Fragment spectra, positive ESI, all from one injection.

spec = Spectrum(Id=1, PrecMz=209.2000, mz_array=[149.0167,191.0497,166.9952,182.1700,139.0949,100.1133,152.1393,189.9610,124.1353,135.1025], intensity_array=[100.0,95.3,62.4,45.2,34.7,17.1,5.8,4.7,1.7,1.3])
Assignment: Tentative composition C13H25N2+. A better scan would help confirm this. Some main peaks are unassigned, so the spectrum may be mixed. Retention 22.8 min.

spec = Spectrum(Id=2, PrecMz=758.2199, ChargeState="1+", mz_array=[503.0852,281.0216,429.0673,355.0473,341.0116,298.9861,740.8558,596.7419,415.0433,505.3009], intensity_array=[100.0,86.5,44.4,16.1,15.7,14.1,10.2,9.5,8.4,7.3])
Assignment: Reads as siloxane background ion. A better scan would help confirm this. (p = 0.93). Retention 22.9 min.

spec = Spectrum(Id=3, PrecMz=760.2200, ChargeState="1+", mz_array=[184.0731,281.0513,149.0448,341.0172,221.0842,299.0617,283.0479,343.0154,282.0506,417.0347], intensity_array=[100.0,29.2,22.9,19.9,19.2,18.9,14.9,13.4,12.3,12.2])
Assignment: Small ions: 149.0448 C5H9O5+. No confident formula. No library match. Retention 22.9 min.

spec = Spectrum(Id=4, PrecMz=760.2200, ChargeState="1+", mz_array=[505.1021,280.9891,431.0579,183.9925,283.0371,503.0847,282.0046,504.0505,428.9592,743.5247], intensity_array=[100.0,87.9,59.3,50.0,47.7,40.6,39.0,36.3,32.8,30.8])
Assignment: Reads as siloxane background ion. A better scan would help confirm this. (p = 0.93). Retention 22.9 min.

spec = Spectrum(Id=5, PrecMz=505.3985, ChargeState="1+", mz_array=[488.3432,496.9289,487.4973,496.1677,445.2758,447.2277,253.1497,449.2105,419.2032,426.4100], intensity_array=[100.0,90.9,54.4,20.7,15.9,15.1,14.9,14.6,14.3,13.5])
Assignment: Tentative composition C30H53N2O4+. A better scan would help confirm this. Some main peaks are unassigned, so the spectrum may be mixed. Retention 23.2 min.

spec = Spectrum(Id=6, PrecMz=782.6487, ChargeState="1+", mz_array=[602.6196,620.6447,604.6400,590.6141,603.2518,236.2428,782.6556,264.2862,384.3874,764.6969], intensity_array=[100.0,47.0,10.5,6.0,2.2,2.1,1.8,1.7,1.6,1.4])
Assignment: The ion is C46H88NO8+. A better scan would help confirm this. Retention 23.2 min.

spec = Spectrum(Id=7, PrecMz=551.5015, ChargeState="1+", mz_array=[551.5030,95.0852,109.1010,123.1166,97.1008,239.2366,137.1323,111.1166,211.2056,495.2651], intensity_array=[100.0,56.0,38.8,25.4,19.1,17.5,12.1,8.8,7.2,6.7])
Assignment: The ion is C35H67O4+. Class: Glycerolipids. (p = 1.00). Retention 23.3 min.
Peak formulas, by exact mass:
95.0852 C7H11+
97.1008 C7H13+
109.1010 C8H13+
111.1166 C8H15+
123.1166 C9H15+
137.1323 C10H17+
211.2056 C14H27O+
239.2366 C16H31O+
551.5030 precursor

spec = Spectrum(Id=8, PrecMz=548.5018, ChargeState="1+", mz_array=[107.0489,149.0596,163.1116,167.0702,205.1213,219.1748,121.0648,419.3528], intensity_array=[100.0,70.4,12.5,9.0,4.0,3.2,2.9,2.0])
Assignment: [M+NH4]+ of C35H62O3; probably Irganox 1076, CCCCCCCCCCCCCCCCCCOC(=O)CCc1cc(C(C)(C)C)c(O)c(C(C)(C)C)c1 or a near isomer. Class: Fatty Acyls. (p = 0.82). Retention 23.3 min.
Chance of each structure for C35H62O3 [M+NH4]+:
82% Irganox 1076, CCCCCCCCCCCCCCCCCCOC(=O)CCc1cc(C(C)(C)C)c(O)c(C(C)(C)C)c1
18% other
Peak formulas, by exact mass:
107.0489 C7H7O+
149.0596 C9H9O2+
163.1116 C11H15O+
167.0702 C9H11O3+
205.1213 C13H17O2+

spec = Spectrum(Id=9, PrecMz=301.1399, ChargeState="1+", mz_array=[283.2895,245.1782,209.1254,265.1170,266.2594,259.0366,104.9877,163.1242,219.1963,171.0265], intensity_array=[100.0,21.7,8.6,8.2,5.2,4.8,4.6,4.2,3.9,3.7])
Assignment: Tentative composition C16H22NaO4+. A better scan would help confirm this. Retention 23.3 min.

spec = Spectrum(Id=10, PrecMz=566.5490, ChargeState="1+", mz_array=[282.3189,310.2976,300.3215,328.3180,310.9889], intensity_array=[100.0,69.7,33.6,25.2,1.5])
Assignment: Tentative composition C36H72NO3+. Some main peaks are unassigned, so the spectrum may be mixed. Retention 23.4 min.

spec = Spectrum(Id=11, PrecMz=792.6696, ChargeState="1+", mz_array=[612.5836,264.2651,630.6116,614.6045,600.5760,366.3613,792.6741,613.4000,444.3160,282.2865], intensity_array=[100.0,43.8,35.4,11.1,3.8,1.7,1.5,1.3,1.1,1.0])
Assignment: Likely the lipid HexCer 42:2;O2 (C48H91NO8, [M+H-H2O]+). A better scan would help confirm this. (p = 0.79). Retention 23.4 min.
Peak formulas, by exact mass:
612.5836 C42H76O2+•
792.6741 precursor

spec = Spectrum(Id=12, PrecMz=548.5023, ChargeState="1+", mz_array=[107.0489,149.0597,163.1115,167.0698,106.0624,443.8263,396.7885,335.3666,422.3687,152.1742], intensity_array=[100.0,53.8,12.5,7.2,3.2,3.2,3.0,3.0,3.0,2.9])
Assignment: [M+NH4]+ of C35H62O3; probably Irganox 1076, CCCCCCCCCCCCCCCCCCOC(=O)CCc1cc(C(C)(C)C)c(O)c(C(C)(C)C)c1 or a near isomer. Class: Fatty Acyls. (p = 0.80). Retention 23.5 min.
Chance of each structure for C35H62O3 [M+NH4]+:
80% Irganox 1076, CCCCCCCCCCCCCCCCCCOC(=O)CCc1cc(C(C)(C)C)c(O)c(C(C)(C)C)c1
20% other
Peak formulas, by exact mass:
107.0489 C7H7O+
149.0597 C9H9O2+
163.1115 C11H15O+
167.0698 C9H11O3+

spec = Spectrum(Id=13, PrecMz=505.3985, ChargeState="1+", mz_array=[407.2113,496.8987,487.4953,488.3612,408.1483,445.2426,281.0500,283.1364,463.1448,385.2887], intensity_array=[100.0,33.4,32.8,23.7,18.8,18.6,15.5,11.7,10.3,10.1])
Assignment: Tentative composition C30H53N2O4+. A better scan would help confirm this. Some main peaks are unassigned, so the spectrum may be mixed. Retention 23.6 min.

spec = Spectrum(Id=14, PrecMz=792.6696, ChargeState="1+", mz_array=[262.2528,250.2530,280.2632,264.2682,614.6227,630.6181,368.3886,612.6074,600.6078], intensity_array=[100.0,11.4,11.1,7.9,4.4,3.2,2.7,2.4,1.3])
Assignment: A weak lead: HexCer 42:2;O2, C48H91NO8, [M+H-H2O]+. (p = 0.61). Retention 23.6 min.
Peak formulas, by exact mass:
250.2530 C17H32N+
262.2528 C18H32N+
264.2682 C18H34N+
280.2632 C18H34NO+
614.6227 C42H80NO+

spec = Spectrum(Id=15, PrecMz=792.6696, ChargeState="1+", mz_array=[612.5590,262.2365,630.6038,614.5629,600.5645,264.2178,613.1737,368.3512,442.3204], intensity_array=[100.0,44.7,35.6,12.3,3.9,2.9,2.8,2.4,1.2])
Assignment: The ion is C48H90NO7+. A better scan would help confirm this. Retention 23.6 min.

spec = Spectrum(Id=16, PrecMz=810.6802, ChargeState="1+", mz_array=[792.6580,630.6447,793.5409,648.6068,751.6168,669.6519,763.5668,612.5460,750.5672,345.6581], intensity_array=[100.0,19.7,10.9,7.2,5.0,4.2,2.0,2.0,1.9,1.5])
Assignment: Tentative composition C48H92NO8+. A better scan would help confirm this. Retention 23.6 min.

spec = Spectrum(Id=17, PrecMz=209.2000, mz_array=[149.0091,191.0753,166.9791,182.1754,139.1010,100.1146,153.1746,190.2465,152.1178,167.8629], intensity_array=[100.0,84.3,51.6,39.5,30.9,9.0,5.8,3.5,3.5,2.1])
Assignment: Tentative composition C13H25N2+. A better scan would help confirm this. Some main peaks are unassigned, so the spectrum may be mixed. Retention 23.8 min.

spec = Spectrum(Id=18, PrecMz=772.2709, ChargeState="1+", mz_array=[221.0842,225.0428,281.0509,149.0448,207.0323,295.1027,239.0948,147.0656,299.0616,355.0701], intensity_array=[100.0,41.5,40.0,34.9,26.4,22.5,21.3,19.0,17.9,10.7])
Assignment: Small ions: 149.0448 C5H9O5+, 147.0656 C6H11O4+. No confident formula. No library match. Retention 24.0 min.

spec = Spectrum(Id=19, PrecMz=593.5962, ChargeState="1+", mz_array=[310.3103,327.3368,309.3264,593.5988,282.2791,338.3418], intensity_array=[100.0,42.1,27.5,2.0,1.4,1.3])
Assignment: [M+H]+ of C38H76N2O2; probably CCCCCCCCCCCCCCCCCC(=O)NCCNC(=O)CCCCCCCCCCCCCCCCC or a near isomer. Class: Fatty Acyls. (p = 0.75). Retention 24.0 min.
Chance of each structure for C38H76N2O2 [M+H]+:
75% CCCCCCCCCCCCCCCCCC(=O)NCCNC(=O)CCCCCCCCCCCCCCCCC
25% other
Peak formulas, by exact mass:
309.3264 C20H41N2+
310.3103 C20H40NO+
327.3368 C20H43N2O+
593.5988 precursor

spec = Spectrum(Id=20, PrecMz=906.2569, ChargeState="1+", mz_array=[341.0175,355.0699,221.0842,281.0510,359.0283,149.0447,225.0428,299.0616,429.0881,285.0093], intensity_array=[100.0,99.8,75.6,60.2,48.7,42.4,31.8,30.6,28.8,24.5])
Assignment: Small ions: 149.0447 C5H9O5+. No confident formula. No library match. Retention 24.1 min.

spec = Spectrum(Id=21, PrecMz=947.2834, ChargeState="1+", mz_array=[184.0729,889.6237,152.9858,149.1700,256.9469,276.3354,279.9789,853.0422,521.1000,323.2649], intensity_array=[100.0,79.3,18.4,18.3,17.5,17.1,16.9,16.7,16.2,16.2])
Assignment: No confident formula. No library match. Retention 24.1 min.

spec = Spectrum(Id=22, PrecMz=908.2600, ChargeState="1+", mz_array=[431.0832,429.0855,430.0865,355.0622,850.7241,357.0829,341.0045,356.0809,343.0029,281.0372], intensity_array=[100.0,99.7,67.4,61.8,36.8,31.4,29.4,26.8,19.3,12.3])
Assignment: Reads as siloxane background ion. A better scan would help confirm this. (p = 0.93). Retention 24.2 min.

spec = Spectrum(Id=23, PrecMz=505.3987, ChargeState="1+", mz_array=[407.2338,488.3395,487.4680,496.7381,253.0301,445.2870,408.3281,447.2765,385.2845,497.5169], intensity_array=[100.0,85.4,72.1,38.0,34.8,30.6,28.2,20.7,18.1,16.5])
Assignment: Tentative composition C30H53N2O4+. A better scan would help confirm this. Some main peaks are unassigned, so the spectrum may be mixed. Retention 24.2 min.

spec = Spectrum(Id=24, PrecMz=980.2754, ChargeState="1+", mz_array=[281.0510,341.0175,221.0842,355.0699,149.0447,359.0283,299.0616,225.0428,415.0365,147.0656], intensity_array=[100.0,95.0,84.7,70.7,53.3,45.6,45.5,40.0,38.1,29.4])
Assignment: Small ions: 149.0447 C5H9O5+, 147.0656 C6H11O4+. No confident formula. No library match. Retention 24.6 min.

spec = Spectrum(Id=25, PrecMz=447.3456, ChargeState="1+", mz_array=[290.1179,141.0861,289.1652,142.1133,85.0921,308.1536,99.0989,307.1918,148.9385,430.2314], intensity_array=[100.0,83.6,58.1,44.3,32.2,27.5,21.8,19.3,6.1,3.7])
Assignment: Tentative composition C28H47O4+. Some main peaks are unassigned, so the spectrum may be mixed. Retention 24.7 min.

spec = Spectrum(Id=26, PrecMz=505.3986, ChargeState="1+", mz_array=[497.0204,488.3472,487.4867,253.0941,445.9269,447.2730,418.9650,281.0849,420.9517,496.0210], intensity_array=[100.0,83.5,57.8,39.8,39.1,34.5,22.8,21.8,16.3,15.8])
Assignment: Tentative composition C30H53N2O4+. A better scan would help confirm this. Some main peaks are unassigned, so the spectrum may be mixed. Retention 24.9 min.

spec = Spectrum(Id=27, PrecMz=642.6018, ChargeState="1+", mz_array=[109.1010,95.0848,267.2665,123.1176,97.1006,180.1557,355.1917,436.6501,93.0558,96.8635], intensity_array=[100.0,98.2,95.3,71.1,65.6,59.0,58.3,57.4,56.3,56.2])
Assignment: Tentative composition C39H80NO5+. Retention 25.0 min.

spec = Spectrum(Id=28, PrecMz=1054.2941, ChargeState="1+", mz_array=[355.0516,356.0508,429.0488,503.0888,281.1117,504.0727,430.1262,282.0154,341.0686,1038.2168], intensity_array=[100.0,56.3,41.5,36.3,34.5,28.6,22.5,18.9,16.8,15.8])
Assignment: Reads as siloxane background ion. A better scan would help confirm this. (p = 0.93). Retention 25.0 min.

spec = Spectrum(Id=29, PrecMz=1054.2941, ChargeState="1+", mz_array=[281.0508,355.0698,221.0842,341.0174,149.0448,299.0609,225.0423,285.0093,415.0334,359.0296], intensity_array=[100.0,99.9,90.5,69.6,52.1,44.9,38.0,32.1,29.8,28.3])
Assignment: Small ions: 149.0448 C5H9O5+. No confident formula. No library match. Retention 25.0 min.

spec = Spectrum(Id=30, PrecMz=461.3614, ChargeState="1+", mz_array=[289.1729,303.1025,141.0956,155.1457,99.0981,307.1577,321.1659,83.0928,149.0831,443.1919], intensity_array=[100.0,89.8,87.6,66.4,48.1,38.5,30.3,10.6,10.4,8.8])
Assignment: The ion is C29H49O4+. A better scan would help confirm this. Some main peaks are unassigned, so the spectrum may be mixed. Retention 25.4 min.

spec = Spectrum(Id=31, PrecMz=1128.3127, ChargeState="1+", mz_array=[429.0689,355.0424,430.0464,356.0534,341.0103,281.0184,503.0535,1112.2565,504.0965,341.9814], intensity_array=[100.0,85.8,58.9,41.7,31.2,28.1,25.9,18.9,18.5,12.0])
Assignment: Reads as siloxane background ion. A better scan would help confirm this. (p = 0.93). Retention 25.4 min.

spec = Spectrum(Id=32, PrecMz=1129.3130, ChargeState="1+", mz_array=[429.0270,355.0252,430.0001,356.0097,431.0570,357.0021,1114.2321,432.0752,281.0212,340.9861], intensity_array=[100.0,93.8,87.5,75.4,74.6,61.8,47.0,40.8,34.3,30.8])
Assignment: Reads as siloxane background ion. A better scan would help confirm this. (p = 0.93). Retention 25.4 min.

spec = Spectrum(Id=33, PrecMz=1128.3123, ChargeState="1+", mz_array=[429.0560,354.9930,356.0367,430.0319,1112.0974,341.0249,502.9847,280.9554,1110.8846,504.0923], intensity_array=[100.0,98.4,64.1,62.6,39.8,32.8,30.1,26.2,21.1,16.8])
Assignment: Reads as siloxane background ion. A better scan would help confirm this. (p = 0.93). Retention 25.6 min.

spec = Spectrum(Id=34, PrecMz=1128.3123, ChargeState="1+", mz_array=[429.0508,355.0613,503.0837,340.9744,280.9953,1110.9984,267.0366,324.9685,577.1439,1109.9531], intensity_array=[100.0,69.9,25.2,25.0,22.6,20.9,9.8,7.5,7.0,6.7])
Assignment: Reads as siloxane background ion. A better scan would help confirm this. (p = 0.93). Retention 25.6 min.

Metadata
Acquired on: LTQ Velos ETD
Sample: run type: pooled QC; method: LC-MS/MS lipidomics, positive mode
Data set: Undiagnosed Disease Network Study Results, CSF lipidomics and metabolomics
